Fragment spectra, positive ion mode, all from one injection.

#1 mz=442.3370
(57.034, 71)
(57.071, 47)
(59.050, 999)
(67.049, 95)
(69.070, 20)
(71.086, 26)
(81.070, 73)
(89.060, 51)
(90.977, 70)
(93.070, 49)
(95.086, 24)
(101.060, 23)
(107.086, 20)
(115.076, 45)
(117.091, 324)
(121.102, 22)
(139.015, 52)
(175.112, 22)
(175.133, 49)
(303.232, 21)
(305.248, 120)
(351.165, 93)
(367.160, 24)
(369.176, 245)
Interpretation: [M+NH4]+ of C21H44O8; probably PPG (7), CC(O)COC(C)COC(C)COC(C)COC(C)COC(C)COC(C)CO or a near isomer. Likely class: Organooxygen compounds. Observed at 28.8 min.
Peaks:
  57.034 C3H5O+
  57.071 C4H9+
  59.050 C3H7O+
  81.070 C6H9+
  89.060 C4H9O2+
  93.070 C7H9+
  115.076 C6H11O2+
  117.091 C6H13O2+
  175.133 C9H19O3+
Structure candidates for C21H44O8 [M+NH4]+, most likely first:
  PPG (7), CC(O)COC(C)COC(C)COC(C)COC(C)COC(C)COC(C)CO, p=0.32
  CC(O)COCC(C)OCC(C)OCC(C)OCC(C)OCC(C)OCC(C)O, p=0.06
  not listed, p=0.62

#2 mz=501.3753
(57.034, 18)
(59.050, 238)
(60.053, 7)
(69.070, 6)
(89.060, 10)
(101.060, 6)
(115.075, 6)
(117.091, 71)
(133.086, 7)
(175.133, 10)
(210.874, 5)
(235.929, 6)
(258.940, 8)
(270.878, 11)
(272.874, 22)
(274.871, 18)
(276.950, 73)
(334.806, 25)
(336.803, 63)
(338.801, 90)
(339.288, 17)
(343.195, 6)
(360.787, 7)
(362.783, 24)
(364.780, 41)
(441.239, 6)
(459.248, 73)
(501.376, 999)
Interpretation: Best ion formula, uncertain: C26H54NaO7+. Observed at 28.8 min.

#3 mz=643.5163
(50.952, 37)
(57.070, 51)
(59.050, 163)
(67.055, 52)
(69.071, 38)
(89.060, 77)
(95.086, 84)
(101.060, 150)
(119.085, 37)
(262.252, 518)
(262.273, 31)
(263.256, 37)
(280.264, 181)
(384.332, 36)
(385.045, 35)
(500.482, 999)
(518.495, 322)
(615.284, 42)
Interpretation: Composition C36H72N2O5P+; not identified further. Observed at 28.8 min.

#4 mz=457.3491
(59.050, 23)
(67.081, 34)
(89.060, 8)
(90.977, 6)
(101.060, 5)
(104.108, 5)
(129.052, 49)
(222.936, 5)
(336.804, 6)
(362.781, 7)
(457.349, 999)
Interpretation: Low-mass fragments fit 101.060 C5H9O2+, 89.060 C4H9O2+, 59.050 C3H7O+. No formula scored well. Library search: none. Observed at 28.8 min.

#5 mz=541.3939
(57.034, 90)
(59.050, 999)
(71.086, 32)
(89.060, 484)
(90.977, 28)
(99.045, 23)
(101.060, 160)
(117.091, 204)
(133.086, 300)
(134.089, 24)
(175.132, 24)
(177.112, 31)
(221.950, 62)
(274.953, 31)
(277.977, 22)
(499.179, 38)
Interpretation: [M+H]+ of C27H56O10; probably PPG (9), CC(O)COC(C)COC(C)COC(C)COC(C)COC(C)COC(C)COC(C)COC(C)CO or a near isomer. Likely class: Organooxygen compounds. Observed at 28.8 min.
Peaks:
  57.034 C3H5O+
  59.050 C3H7O+
  89.060 C4H9O2+
  101.060 C5H9O2+
  117.091 C6H13O2+
  133.086 C6H13O3+
Structure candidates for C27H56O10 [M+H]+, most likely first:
  PPG (9), CC(O)COC(C)COC(C)COC(C)COC(C)COC(C)COC(C)COC(C)COC(C)CO, p=0.50
  not listed, p=0.50

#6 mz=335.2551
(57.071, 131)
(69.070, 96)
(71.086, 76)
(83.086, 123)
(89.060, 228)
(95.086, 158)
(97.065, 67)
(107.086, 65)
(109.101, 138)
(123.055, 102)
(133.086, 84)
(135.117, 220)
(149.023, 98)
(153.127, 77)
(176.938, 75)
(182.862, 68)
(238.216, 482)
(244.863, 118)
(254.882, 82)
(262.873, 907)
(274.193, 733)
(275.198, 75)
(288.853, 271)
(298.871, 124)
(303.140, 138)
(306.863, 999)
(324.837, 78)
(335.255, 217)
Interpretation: Low-mass fragments fit 153.127 C10H17O+, 135.117 C10H15+, 133.086 C6H13O3+, 123.055 C6H7N2O+, 109.101 C8H13+, 107.086 C8H11+, 97.065 C6H9O+, 95.086 C7H11+, 89.060 C4H9O2+, 83.086 C6H11+, 71.086 C5H11+, 69.070 C5H9+. No formula scored well. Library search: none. Observed at 28.9 min.

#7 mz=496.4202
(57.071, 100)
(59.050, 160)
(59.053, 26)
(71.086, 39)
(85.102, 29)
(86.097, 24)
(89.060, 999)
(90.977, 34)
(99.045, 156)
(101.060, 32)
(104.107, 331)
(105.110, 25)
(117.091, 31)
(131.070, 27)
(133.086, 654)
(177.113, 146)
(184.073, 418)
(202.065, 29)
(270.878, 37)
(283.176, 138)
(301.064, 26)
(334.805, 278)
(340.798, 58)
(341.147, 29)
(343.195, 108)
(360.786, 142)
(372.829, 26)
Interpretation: Low-mass fragments fit 133.086 C6H13O3+, 104.107 C5H14NO+, 99.045 C5H7O2+, 89.060 C4H9O2+. No formula scored well. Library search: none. Observed at 28.8 min.

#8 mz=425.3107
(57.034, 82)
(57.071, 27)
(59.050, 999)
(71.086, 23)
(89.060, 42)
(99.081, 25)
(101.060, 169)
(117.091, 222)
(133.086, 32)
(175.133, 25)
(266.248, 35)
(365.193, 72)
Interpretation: Likely PPG (7), CC(O)COC(C)COC(C)COC(C)COC(C)COC(C)COC(C)CO (C21H44O8, [M+H]+). Observed at 28.8 min.
Peaks:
  57.034 C3H5O+
  59.050 C3H7O+
  89.060 C4H9O2+
  101.060 C5H9O2+
  117.091 C6H13O2+
Structure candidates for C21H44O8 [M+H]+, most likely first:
  PPG (7), CC(O)COC(C)COC(C)COC(C)COC(C)COC(C)COC(C)CO, p=0.72
  not listed, p=0.28

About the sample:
Sample origin: Bathymodiolus brooksi
Mass spectrometer: Q Exactive
Preparation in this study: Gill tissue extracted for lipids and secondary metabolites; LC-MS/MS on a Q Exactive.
Material: gill tissue
Project: Bathymodiolus comp
Keywords: metabolomics
